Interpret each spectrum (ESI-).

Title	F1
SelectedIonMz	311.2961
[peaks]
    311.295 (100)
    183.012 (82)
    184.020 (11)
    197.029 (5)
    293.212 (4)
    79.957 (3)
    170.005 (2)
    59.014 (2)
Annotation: Ion formula probably C20H39O2-. The spectrum may be mixed. Retention time: 79 s. Collision energy 40.

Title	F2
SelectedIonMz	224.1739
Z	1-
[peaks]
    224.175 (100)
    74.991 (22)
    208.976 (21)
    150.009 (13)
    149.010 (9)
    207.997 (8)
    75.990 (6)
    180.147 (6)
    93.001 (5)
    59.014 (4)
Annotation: No annotation. Retention time: 80 s. Collision energy 40.

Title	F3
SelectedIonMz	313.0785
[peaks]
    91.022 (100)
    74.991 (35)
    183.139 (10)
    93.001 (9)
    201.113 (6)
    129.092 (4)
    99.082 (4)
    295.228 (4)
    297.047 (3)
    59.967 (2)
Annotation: Ranked ion formulas (unconfirmed): C11H21O6S2-, score 0.81; C14H18ClN2O2S-, score 0.18. The first would be C11H22O6S2 as [M-H]-. If C11H21O6S2-: assigned ions: 201.113 C10H17O4-, 129.092 C7H13O2-, 93.001 C2H5O2S-, 91.022 C3H7OS-, 74.991 C2H3OS-. Retention time: 81 s. Collision energy 40.

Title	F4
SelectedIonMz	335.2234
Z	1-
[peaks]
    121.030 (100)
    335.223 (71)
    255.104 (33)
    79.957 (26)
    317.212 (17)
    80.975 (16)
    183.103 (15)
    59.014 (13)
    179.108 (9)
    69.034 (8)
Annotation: Ion formula probably C20H31O4-. Estimated probability 0.81. Retention time: 81 s. Collision energy 40.
Peak formulas, by exact mass: 59.014 C2H3O2- | 69.034 C4H5O- | 121.030 C7H5O2- | 179.108 C11H15O2- | 183.103 C10H15O3- | 317.212 C20H29O3- loss of H2O | 335.223 precursor

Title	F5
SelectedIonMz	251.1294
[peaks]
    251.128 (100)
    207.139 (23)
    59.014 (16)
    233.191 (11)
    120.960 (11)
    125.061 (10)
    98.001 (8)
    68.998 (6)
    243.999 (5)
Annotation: Losses from the precursor: CO2 to 207.139. The spectrum may be mixed. Retention time: 81 s. Collision energy 40.

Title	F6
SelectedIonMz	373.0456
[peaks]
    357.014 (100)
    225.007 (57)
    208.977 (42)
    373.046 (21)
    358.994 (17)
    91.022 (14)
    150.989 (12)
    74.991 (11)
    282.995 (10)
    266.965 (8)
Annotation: Ranked ion formulas (unconfirmed): C12H13N4O8S-, score 0.11. Retention time: 82 s. Collision energy 40.

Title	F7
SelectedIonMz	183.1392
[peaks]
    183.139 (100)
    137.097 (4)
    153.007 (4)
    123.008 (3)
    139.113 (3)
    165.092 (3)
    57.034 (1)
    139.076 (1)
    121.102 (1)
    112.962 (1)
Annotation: C11H19O2-; most likely C11H20O2 as [M-H]-. No structure assigned. Retention time: 83 s. Collision energy 40.

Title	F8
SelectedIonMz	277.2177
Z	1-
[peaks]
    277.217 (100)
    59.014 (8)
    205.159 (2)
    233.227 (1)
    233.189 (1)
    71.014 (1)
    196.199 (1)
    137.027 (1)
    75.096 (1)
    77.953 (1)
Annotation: C18H29O2-; most likely C18H30O2 as [M-H]-. No structure assigned. Likely class: Fatty Acyls. Estimated probability 0.97. Retention time: 86 s. Collision energy 40.
Peak formulas, by exact mass: 59.014 C2H3O2- | 71.014 C3H3O2- | 205.159 C14H21O- loss of C4H8O | 233.227 C17H29- loss of CO2 | 277.217 precursor

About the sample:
MS platform: Thermo Q Exactive HF-X Orbitrap
Preparation in this study: Serum extracted with 10 volumes ice-cold 80% methanol with 13C6-hippuric acid internal standard; HILIC (SeQuant ZIC-pHILIC) LC-MS on Q Exactive HF-X, full MS with polarity switching; pooled QC with data-dependent MS/MS.
Method: negative ion data-dependent MS/MS
Run type: pooled QC
Sample: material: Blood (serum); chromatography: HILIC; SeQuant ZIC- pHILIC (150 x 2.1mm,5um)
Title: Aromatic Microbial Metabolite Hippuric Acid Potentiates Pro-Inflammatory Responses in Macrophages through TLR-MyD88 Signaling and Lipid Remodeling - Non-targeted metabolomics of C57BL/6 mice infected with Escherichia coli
